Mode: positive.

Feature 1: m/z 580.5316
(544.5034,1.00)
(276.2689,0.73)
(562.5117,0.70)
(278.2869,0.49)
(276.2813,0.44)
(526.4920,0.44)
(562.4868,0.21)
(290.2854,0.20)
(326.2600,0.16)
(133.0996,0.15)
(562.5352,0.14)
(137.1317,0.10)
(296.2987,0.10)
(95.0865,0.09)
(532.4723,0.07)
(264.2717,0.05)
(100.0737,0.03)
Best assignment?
Composition C36H70NO4+; not identified further. A better scan would help confirm this. RT 671 s.

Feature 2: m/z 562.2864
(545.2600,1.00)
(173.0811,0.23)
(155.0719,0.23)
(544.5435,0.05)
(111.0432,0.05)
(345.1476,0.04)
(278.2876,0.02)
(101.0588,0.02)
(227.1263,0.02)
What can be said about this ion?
Best ion formula, uncertain: C26H44NO12+. Confidence 0.69. RT 673 s.
Peak assignments: 545.2600 C26H41O12+ (NH3 lost) | 173.0811 C8H13O4+ | 155.0719 C8H11O3+ | 111.0432 C6H7O2+

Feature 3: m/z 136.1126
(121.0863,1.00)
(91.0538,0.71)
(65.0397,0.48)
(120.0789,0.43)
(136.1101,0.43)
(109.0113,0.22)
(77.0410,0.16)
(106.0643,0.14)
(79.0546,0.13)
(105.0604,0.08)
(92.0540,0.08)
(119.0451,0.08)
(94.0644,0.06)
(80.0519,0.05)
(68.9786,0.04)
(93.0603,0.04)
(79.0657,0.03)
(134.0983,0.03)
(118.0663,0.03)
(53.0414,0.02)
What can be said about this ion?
Neutral losses: C2H7N to 91.0538. Small ions: 79.0546 C6H7+, 65.0397 C5H5+. RT 673 s.

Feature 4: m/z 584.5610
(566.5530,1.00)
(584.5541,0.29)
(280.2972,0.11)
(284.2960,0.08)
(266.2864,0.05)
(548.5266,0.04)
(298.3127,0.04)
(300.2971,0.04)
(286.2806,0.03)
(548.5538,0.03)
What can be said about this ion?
Tentatively the lipid Cer 36:0;O3 (C36H73NO4, [M+H]+). Confidence 0.53. RT 674 s.
Peak assignments: 566.5530 C36H72NO3+ (H2O lost) | 298.3127 C19H40NO+ | 284.2960 C18H38NO+ | 280.2972 C19H38N+ | 266.2864 C18H36N+

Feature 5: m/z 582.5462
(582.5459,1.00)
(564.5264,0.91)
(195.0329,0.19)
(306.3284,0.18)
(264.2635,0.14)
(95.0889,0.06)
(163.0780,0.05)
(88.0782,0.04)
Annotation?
Best ion formula, uncertain: C36H72NO4+. RT 675 s.

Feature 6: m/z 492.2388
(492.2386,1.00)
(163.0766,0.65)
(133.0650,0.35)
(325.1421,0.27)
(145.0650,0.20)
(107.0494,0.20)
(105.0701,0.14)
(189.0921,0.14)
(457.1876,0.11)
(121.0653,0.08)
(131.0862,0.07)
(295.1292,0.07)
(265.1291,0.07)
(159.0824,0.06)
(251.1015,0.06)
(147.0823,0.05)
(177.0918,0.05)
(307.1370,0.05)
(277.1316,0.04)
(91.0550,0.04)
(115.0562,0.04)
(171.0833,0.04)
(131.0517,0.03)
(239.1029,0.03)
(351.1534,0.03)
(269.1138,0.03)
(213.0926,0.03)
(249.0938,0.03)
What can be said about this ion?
C29H34NO6+; most likely C29H30O6 as [M+NH4]+. No structure assigned. Confidence 0.94. RT 676 s.
Peak assignments: 492.2386 C29H34NO6+ precursor | 325.1421 C20H21O4+ (C9H13NO2 lost) | 213.0926 C14H13O2+ | 189.0921 C12H13O2+ | 177.0918 C11H13O2+ | 163.0766 C10H11O2+ | 145.0650 C10H9O+ | 133.0650 C9H9O+ | 131.0862 C10H11+ | 121.0653 C8H9O+ | 107.0494 C7H7O+ | 105.0701 C8H9+ | 91.0550 C7H7+
Structure candidates for C29H30O6 [M+NH4]+, most likely first: c1ccc(OCC2CO2)c(Cc2cccc(Cc3ccccc3OCC3CO3)c2OCC2CO2)c1 (0.09) | CC(c1ccc(OCC2CO2)cc1)(c1ccc(OCC2CO2)cc1)c1ccc(OCC2CO2)cc1 (0.06) | c1cc(OCC2CO2)ccc1Cc1ccc(Cc2ccc(OCC3CO3)cc2)c(OCC2CO2)c1 (0.04) | other (0.81)

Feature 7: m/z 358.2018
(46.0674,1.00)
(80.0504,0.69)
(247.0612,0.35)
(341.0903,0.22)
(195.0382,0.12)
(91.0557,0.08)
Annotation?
Best ion formula, uncertain: C21H28NO4+. Much of the strong signal is not assigned to this ion. RT 676 s.

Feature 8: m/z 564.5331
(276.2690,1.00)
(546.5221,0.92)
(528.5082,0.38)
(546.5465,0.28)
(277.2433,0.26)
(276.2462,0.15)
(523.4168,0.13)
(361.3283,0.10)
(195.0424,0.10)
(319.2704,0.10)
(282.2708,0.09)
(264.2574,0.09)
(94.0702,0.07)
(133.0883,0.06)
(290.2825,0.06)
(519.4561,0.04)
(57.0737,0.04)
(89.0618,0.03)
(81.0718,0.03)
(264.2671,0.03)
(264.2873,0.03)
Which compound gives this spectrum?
Tentatively the lipid Cer 36:2;O2 (C36H69NO3, [M+H]+). Confidence 0.69. RT 678 s.
Peak assignments: 546.5221 C36H68NO2+ (H2O lost) | 290.2825 C20H36N+ | 276.2690 C19H34N+

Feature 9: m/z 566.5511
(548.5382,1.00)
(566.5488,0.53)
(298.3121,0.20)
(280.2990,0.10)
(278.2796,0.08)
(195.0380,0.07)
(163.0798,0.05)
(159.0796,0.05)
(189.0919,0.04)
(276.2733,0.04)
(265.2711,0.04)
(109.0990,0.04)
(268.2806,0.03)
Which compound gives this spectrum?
C36H72NO3+; most likely C36H71NO3 as [M+H]+. No structure assigned. Confidence 0.88. RT 678 s.
Peak assignments: 566.5488 C36H72NO3+ precursor | 548.5382 C36H70NO2+ (H2O lost) | 298.3121 C19H40NO+ | 280.2990 C19H38N+

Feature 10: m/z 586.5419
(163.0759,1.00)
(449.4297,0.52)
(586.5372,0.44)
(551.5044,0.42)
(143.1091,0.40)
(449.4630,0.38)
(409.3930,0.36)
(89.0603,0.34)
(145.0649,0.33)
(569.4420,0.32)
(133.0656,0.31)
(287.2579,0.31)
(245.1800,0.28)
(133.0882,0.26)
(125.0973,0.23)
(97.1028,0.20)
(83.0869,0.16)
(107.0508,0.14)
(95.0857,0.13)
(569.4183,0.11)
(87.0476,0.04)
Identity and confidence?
Best ion formula, uncertain: C35H72NO5+. Confidence 0.75. RT 682 s.
Peak assignments: 586.5372 C35H72NO5+ precursor | 551.5044 C35H67O4+ (H2O + NH3 lost) | 287.2579 C17H35O3+ | 163.0759 C10H11O2+ | 145.0649 C10H9O+ | 133.0656 C9H9O+ | 125.0973 C8H13O+ | 107.0508 C7H7O+ | 97.1028 C7H13+ | 95.0857 C7H11+ | 83.0869 C6H11+

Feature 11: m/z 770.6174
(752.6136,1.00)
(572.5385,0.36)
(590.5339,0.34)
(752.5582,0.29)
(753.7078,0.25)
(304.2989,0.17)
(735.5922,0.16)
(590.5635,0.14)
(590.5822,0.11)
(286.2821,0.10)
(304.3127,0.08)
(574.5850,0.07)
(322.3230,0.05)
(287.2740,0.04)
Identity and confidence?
Best ion formula, uncertain: C44H84NO9+. RT 683 s.

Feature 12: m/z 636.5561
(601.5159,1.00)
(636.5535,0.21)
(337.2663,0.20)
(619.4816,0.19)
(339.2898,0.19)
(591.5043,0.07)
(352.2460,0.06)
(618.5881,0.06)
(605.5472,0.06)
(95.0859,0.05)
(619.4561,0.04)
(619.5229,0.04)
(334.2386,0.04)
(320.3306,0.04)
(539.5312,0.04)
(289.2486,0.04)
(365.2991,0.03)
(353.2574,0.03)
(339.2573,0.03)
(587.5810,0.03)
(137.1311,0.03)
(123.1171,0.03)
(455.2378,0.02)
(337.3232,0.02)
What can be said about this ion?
Best ion formula, uncertain: C39H74NO5+. RT 685 s.
Peak assignments: 636.5535 C39H74NO5+ precursor | 601.5159 C39H69O4+ (H2O + NH3 lost) | 591.5043 C37H67O5+ (C2H7N lost) | 352.2460 C20H34NO4+ | 339.2898 C21H39O3+ | 334.2386 C20H32NO3+ | 320.3306 C22H42N+ | 95.0859 C7H11+

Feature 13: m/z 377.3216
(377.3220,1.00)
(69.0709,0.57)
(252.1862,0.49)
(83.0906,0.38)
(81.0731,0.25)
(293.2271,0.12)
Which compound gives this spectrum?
Best ion formula, uncertain: C28H41+. A better scan would help confirm this. Confidence 0.84. RT 686 s.
Peak assignments: 377.3220 C28H41+ precursor | 293.2271 C22H29+ (C6H12 lost) | 69.0709 C5H9+

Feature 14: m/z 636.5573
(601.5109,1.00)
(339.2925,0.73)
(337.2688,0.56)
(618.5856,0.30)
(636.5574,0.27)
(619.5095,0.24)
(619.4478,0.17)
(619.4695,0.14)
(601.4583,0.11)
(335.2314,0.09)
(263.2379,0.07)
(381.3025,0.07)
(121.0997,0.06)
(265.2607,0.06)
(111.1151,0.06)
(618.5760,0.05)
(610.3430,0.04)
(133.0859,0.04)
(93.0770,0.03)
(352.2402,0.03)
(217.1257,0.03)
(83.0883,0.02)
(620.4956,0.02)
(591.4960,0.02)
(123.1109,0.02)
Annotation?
Composition C39H74NO5+; not identified further. A better scan would help confirm this. RT 686 s.

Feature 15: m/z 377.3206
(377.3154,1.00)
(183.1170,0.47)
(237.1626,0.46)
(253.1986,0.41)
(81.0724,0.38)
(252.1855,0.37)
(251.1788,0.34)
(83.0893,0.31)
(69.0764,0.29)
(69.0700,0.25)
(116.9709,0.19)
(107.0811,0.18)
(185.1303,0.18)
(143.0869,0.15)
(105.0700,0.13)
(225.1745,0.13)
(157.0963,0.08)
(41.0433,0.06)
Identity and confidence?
Small ions: 105.0700 C8H9+, 69.0700 C5H9+. RT 690 s.

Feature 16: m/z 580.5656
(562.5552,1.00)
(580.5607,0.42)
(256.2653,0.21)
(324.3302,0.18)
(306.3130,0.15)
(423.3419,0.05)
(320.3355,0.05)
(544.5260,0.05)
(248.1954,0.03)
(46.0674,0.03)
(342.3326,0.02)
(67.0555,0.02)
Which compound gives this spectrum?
Tentatively the lipid Cer 37:1;O2 (C37H73NO3, [M+H]+). Confidence 0.53. RT 697 s.
Peak assignments: 580.5607 C37H74NO3+ precursor | 562.5552 C37H72NO2+ (H2O lost) | 306.3130 C21H40N+ | 256.2653 C16H34NO+

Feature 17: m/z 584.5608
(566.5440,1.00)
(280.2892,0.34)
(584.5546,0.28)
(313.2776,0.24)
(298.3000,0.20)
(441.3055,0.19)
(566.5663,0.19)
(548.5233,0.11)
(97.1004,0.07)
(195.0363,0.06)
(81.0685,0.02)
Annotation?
Best ion formula, uncertain: C36H74NO4+. RT 698 s.

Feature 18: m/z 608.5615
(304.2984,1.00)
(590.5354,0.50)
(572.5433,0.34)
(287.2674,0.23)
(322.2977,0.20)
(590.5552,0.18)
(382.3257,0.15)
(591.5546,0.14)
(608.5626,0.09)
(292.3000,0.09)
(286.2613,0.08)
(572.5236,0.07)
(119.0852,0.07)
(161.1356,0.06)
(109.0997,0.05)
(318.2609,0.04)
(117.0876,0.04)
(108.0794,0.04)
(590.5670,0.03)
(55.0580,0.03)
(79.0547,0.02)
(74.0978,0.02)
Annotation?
Tentatively the lipid Cer 38:2;O3 (C38H73NO4, [M+H]+). Confidence 0.51. RT 700 s.
Peak assignments: 608.5626 C38H74NO4+ precursor | 590.5552 C38H72NO3+ (H2O lost) | 572.5433 C38H70NO2+ (2 H2O lost) | 318.2609 C17H36NO4+ | 304.2984 C21H38N+ | 292.3000 C20H38N+ | 119.0852 C9H11+ | 109.0997 C8H13+

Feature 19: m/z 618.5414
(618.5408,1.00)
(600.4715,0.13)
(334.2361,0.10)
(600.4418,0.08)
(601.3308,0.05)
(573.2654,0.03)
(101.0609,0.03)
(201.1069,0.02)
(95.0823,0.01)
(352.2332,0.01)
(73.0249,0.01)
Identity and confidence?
Composition C37H73NNaO4+; not identified further. Another ion of the same compound would help confirm this. RT 703 s.

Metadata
Source given for the study: unidentified soil organisms
MS platform: TripleTOF 5600
Material: soil
Method: positive mode, TripleTOF 5600
Title: Nitrogen deposition soil samples
